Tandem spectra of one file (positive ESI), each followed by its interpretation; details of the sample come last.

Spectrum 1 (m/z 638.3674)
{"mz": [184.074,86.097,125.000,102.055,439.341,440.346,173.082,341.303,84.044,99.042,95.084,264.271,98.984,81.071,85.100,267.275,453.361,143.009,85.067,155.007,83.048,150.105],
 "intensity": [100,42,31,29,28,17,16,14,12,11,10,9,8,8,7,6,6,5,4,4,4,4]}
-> Tentatively the lipid PS 24:1;O (C30H56NO11P, [M+H]+). Retention time: 3.5 min.
Annotated peaks: m/z 453.361 C27H49O5+; m/z 439.341 C26H47O5+; m/z 341.303 C21H41O3+; m/z 264.271 C18H34N+; m/z 184.074 C5H15NO4P+; m/z 173.082 C8H13O4+; m/z 125.000 C2H6O4P+; m/z 102.055 C4H8NO2+; m/z 98.984 H4O4P+; m/z 86.097 C5H12N+; m/z 84.044 C4H6NO+; m/z 81.071 C6H9+

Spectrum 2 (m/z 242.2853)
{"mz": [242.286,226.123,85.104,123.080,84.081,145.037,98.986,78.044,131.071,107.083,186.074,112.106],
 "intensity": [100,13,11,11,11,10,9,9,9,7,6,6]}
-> Ion formula probably C16H36N+. A better scan would help confirm this. Retention time: 3.1 min.

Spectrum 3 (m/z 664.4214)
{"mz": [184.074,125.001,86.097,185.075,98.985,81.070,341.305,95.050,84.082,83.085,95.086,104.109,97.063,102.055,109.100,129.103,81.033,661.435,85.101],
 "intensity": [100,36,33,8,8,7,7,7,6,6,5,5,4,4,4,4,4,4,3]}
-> Ion formula probably C33H63NO10P+. Retention time: 3.3 min.
Annotated peaks: m/z 341.305 C21H41O3+; m/z 184.074 C5H15NO4P+; m/z 125.001 C2H6O4P+; m/z 109.100 C8H13+; m/z 104.109 C5H14NO+; m/z 102.055 C4H8NO2+; m/z 98.985 H4O4P+; m/z 95.086 C7H11+; m/z 95.050 C6H7O+; m/z 86.097 C5H12N+; m/z 84.082 C5H10N+; m/z 83.085 C6H11+; m/z 81.070 C6H9+

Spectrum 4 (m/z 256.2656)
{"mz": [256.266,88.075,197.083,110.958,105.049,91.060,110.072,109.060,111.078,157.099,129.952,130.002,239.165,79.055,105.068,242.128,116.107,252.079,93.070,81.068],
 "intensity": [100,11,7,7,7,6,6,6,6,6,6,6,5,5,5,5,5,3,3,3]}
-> Ion formula probably C16H34NO+. A better scan would help confirm this. Retention time: 3.6 min.

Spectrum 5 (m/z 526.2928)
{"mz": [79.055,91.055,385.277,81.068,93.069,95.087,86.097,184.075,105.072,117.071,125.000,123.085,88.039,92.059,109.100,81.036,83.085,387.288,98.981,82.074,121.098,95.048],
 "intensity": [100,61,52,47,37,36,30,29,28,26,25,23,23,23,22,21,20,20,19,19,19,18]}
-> Composition C27H45NO7P+; not identified further. A better scan would help confirm this. Retention time: 2.9 min.
Annotated peaks: m/z 387.288 C25H39O3+; m/z 385.277 C25H37O3+; m/z 125.000 C2H6O4P+; m/z 117.071 C9H9+; m/z 109.100 C8H13+; m/z 105.072 C8H9+; m/z 95.087 C7H11+; m/z 93.069 C7H9+; m/z 91.055 C7H7+; m/z 88.039 C3H6NO2+; m/z 86.097 C5H12N+; m/z 83.085 C6H11+; m/z 79.055 C6H7+

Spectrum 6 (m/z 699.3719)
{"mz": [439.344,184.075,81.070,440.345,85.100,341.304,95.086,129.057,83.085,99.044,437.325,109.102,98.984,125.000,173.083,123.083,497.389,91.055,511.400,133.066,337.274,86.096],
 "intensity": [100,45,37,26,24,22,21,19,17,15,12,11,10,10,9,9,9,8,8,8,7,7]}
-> Low-mass fragments fit 95.086 C7H11+, 91.055 C7H7+, 86.096 C5H12N+, 85.100 C6H13+, 83.085 C6H11+. Candidate ion formulas, none certain: C32H60O14P+ 0.20. Retention time: 3.5 min.

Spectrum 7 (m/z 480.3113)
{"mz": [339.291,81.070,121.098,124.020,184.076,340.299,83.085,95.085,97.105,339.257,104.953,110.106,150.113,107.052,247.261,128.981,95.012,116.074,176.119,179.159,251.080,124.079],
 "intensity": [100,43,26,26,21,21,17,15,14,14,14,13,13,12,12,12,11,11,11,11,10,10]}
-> Composition C23H47NO7P+; not identified further. A better scan would help confirm this. Retention time: 3.8 min.
Annotated peaks: m/z 339.291 C21H39O3+; m/z 339.257 C20H35O4+; m/z 150.113 C6H16NO3+; m/z 95.085 C7H11+; m/z 95.012 C5H3O2+; m/z 83.085 C6H11+; m/z 81.070 C6H9+

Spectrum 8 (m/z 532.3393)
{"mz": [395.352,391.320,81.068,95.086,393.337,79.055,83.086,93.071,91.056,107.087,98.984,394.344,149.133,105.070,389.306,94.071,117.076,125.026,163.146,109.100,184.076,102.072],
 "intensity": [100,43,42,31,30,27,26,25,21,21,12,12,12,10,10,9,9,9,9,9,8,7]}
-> Ion formula probably C25H52NNaO7P+. This ion alone may not settle the call. Retention time: 3.6 min.
Annotated peaks: m/z 395.352 C23H48NaO3+; m/z 394.344 C21H49NO3P+; m/z 393.337 C23H46NaO3+; m/z 391.320 C23H44NaO3+; m/z 184.076 C12H10NO+; m/z 149.133 C11H17+; m/z 107.087 C8H11+; m/z 105.070 C8H9+; m/z 95.086 C7H11+; m/z 93.071 C7H9+; m/z 91.056 C7H7+; m/z 83.086 C6H11+; m/z 79.055 C6H7+

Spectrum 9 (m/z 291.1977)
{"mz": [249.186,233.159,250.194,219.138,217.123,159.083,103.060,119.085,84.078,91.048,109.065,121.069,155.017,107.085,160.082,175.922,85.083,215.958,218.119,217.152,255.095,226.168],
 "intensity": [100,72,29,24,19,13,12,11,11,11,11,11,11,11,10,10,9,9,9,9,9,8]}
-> Ion formula probably C18H27O3+. A better scan would help confirm this. Retention time: 3.0 min.
Annotated peaks: m/z 249.186 C16H25O2+; m/z 219.138 C14H19O2+; m/z 217.123 C14H17O2+; m/z 119.085 C9H11+; m/z 109.065 C7H9O+; m/z 107.085 C8H11+

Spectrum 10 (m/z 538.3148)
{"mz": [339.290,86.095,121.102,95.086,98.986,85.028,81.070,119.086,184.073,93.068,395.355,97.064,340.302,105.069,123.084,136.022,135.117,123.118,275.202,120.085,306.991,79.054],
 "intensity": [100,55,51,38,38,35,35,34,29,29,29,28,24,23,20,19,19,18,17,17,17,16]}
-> Probably PE 20:1;O, C25H48NO9P, as [M+H]+. A better scan would help confirm this. Retention time: 3.0 min.
Annotated peaks: m/z 340.302 C24H38N+; m/z 339.290 C21H39O3+; m/z 275.202 C18H27O2+; m/z 184.073 C5H15NO4P+; m/z 135.117 C10H15+; m/z 123.118 C9H15+; m/z 121.102 C9H13+; m/z 119.086 C9H11+; m/z 97.064 C6H9O+; m/z 95.086 C7H11+; m/z 86.095 C5H12N+; m/z 85.028 C4H5O2+; m/z 81.070 C6H9+; m/z 79.054 C6H7+

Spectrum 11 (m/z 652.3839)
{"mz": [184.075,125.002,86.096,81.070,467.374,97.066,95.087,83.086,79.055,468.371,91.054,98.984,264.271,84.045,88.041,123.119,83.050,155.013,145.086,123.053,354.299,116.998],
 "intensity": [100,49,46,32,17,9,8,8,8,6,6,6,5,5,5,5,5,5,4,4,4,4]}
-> Ion formula probably C31H59NO11P+. Retention time: 3.6 min.
Annotated peaks: m/z 468.371 C27H50NO5+; m/z 467.374 C28H51O5+; m/z 264.271 C18H34N+; m/z 145.086 C7H13O3+; m/z 125.002 C2H6O4P+; m/z 123.119 C9H15+; m/z 98.984 H4O4P+; m/z 97.066 C6H9O+; m/z 95.087 C7H11+; m/z 91.054 C7H7+; m/z 88.041 C3H6NO2+; m/z 86.096 C5H12N+; m/z 84.045 C4H6NO+; m/z 83.086 C6H11+; m/z 83.050 C5H7O+; m/z 81.070 C6H9+; m/z 79.055 C6H7+

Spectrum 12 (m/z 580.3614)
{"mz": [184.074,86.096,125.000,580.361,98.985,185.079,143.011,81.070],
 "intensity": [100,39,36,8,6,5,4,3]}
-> C28H55NO9P+; most likely C28H54NO9P as [M+H]+. No structure assigned. Retention time: 3.1 min.
Annotated peaks: m/z 580.361 C28H55NO9P+ (precursor); m/z 184.074 C5H15NO4P+; m/z 143.011 C2H8O5P+; m/z 125.000 C2H6O4P+; m/z 98.985 H4O4P+; m/z 86.096 C5H12N+

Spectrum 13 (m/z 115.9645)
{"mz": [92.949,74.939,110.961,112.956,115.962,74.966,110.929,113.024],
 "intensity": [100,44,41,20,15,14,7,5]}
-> Reads as inorganic or metal-containing ion. Retention time: 3.6 min.

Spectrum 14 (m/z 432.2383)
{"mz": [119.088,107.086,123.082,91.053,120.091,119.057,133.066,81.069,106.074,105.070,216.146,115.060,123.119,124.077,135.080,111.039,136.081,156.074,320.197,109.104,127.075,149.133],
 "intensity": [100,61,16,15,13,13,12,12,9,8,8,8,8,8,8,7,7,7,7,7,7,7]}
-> Composition C24H34NO6+; not identified further. A better scan would help confirm this. Retention time: 2.8 min.
Annotated peaks: m/z 149.133 C11H17+; m/z 135.080 C9H11O+; m/z 133.066 C9H9O+; m/z 127.075 C7H11O2+; m/z 124.077 C7H10NO+; m/z 123.082 C8H11O+; m/z 119.088 C9H11+; m/z 107.086 C8H11+; m/z 105.070 C8H9+; m/z 91.053 C7H7+; m/z 81.069 C6H9+

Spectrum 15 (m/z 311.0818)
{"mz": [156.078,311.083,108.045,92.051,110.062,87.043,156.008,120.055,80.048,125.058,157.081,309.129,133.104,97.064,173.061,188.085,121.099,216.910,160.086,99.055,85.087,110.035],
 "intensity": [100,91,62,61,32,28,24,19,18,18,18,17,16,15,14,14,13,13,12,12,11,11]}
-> Likely Sulfadimethoxine, COc1cc(NS(=O)(=O)c2ccc(N)cc2)nc(OC)n1 (C12H14N4O4S, [M+H]+). Retention time: 3.1 min.
Candidates for C12H14N4O4S [M+H]+, with the chance of each: Sulfadimethoxine, COc1cc(NS(=O)(=O)c2ccc(N)cc2)nc(OC)n1 (0.78); sulphamoprine, COc1cc(OC)nc(NS(=O)(=O)c2ccc(N)cc2)n1 (0.03); none of these (0.19)
Annotated peaks: m/z 311.083 C12H15N4O4S+ (precursor); m/z 160.086 C9H10N3+; m/z 156.078 C6H10N3O2+ (*Nc1cc(OC)nc(OC)n1); m/z 120.055 C6H6N3+; m/z 110.062 C6H8NO+; m/z 110.035 C4H4N3O+; m/z 108.045 C6H6NO+; m/z 99.055 C4H7N2O+; m/z 92.051 C6H6N+ (*c1ccc(N)cc1); m/z 80.048 C5H6N+

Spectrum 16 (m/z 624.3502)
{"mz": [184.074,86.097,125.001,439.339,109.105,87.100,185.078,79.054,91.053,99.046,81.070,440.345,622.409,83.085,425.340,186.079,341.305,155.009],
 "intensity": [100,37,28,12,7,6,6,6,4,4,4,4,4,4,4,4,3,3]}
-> Tentatively the lipid PS 23:1;O (C29H54NO11P, [M+H]+). Retention time: 3.4 min.
Annotated peaks: m/z 184.074 C5H15NO4P+; m/z 125.001 C2H6O4P+; m/z 99.046 C5H7O2+; m/z 91.053 C7H7+; m/z 86.097 C5H12N+; m/z 81.070 C6H9+; m/z 79.054 C6H7+

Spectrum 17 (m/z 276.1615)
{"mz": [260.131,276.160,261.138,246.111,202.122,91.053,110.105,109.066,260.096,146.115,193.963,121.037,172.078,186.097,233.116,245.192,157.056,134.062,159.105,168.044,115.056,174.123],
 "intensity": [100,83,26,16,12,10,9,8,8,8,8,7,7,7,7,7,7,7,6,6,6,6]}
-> C16H22NO3+; most likely C16H21NO3 as [M+H]+. No structure assigned. A better scan would help confirm this. Retention time: 3.0 min.
Annotated peaks: m/z 276.160 C16H22NO3+ (precursor); m/z 260.131 C15H18NO3+; m/z 246.111 C14H16NO3+; m/z 233.116 C14H17O3+; m/z 202.122 C13H16NO+; m/z 115.056 C9H7+; m/z 109.066 C7H9O+

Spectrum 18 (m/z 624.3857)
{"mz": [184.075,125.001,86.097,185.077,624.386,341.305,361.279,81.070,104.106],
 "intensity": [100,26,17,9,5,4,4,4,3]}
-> Tentatively the lipid PC 22:1;O2 (C30H58NO10P, [M+H]+). Retention time: 3.3 min.
Annotated peaks: m/z 624.386 C30H59NO10P+ (precursor); m/z 341.305 C21H41O3+; m/z 125.001 C2H6O4P+; m/z 86.097 C5H12N+

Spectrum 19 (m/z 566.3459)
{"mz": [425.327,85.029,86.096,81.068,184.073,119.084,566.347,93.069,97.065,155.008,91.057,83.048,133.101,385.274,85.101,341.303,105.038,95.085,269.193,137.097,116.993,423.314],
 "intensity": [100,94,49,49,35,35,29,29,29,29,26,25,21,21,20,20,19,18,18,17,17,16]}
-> Ion formula probably C27H53NO9P+. Class: Glycerophospholipids. A better scan would help confirm this. Retention time: 3.3 min.
Annotated peaks: m/z 566.347 C27H53NO9P+ (precursor); m/z 425.327 C25H45O5+; m/z 423.314 C25H43O5+; m/z 269.193 C19H25O+; m/z 184.073 C5H15NO4P+; m/z 137.097 C9H13O+; m/z 133.101 C10H13+; m/z 97.065 C6H9O+; m/z 95.085 C7H11+; m/z 93.069 C7H9+; m/z 86.096 C5H12N+; m/z 85.101 C6H13+; m/z 85.029 C4H5O2+; m/z 83.048 C5H7O+

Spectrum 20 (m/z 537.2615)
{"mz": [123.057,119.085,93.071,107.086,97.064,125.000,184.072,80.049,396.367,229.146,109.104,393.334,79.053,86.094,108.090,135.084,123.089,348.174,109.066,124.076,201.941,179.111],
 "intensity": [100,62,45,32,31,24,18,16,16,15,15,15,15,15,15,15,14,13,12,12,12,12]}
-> Low-mass fragments fit 93.071 C7H9+. Retention time: 2.8 min.

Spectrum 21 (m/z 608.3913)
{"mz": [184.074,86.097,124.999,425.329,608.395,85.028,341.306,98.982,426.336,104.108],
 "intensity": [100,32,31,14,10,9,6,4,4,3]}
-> Tentatively the lipid PC 22:1;O (C30H58NO9P, [M+H]+). Retention time: 3.4 min.
Annotated peaks: m/z 608.395 C30H59NO9P+ (precursor); m/z 425.329 C25H45O5+; m/z 341.306 C21H41O3+; m/z 184.074 C5H15NO4P+; m/z 124.999 C2H6O4P+; m/z 86.097 C5H12N+; m/z 85.028 C4H5O2+

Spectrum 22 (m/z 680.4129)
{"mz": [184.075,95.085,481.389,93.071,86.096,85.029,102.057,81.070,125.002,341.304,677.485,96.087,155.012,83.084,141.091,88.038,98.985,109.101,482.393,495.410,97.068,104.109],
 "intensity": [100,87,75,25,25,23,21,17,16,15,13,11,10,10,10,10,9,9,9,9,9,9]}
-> Ion formula probably C33H63NO11P+. This ion alone may not settle the call. Retention time: 3.7 min.
Annotated peaks: m/z 495.410 C30H55O5+; m/z 481.389 C29H53O5+; m/z 341.304 C21H41O3+; m/z 141.091 C8H13O2+; m/z 125.002 C2H6O4P+; m/z 109.101 C8H13+; m/z 104.109 C5H14NO+; m/z 102.057 C4H8NO2+; m/z 98.985 H4O4P+; m/z 95.085 C7H11+; m/z 93.071 C7H9+; m/z 86.096 C5H12N+; m/z 85.029 C4H5O2+; m/z 81.070 C6H9+

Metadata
Acquired on: maXis
Study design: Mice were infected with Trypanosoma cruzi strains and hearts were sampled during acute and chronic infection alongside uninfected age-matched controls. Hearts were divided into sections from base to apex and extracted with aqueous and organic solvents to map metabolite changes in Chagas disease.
Run type: blank
Study: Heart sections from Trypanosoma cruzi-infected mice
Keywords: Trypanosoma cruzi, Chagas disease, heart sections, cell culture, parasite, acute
